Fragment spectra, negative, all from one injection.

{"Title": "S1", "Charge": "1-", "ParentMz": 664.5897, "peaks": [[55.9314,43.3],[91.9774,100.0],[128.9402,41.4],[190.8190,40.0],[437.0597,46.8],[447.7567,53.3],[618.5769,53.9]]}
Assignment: Tentative composition C41H78NO5-. Much of the strong signal is not assigned to this ion. Retention time: 15.0 min. CE 27.5.

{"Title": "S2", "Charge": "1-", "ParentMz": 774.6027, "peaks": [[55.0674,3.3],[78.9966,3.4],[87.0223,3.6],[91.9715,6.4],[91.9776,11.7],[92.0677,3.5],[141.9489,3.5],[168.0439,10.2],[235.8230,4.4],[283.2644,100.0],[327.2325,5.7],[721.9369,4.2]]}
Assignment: Tentative composition C43H85NO8P-. Another ion of the same compound would help confirm this. Estimated probability 0.50. Retention time: 15.0 min. CE 27.5.
Peak formulas, by exact mass: 283.2644: C18H35O2-; 168.0439: C4H11NO4P-

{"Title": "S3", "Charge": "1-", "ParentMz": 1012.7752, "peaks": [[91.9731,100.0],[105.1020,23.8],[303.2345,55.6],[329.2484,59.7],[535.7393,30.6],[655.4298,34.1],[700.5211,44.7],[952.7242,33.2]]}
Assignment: Tentative composition C61H107NO8P-. Retention time: 18.0 min. CE 27.5.

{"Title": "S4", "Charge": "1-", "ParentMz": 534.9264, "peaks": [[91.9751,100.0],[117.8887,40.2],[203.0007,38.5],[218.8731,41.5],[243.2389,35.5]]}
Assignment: Likely inorganic or metal-containing ion. Estimated probability 0.65. Retention time: 19.4 min. CE 27.5.

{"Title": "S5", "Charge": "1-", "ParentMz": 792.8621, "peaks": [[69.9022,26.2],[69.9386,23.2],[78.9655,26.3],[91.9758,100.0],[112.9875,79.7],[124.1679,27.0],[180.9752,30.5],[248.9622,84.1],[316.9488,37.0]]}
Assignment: Likely salt cluster ion: C12H12O24Na11-. Estimated probability 0.64. Retention time: 22.1 min. CE 27.5.

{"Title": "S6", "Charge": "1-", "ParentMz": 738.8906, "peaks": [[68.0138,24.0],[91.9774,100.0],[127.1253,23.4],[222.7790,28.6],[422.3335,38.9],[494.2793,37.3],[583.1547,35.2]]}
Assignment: Fragments with one fitting formula: 127.1253 C7H15N2-, 68.0138 C3H2NO-. No confident formula. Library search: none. Retention time: 24.4 min. CE 27.5.

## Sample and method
Organism: Mus musculus
Mass spectrometer: Thermo Q Exactive Orbitrap
Study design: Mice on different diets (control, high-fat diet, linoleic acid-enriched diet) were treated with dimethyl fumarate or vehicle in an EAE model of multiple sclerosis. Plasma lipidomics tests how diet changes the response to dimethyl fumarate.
Run details: medium: high-fat diet; treatment: vehicle; material: blood plasma; chromatography: Reversed phase; Thermo Acclaim C30 (150 x 2.1mm,3um); diet: HFD
Dataset: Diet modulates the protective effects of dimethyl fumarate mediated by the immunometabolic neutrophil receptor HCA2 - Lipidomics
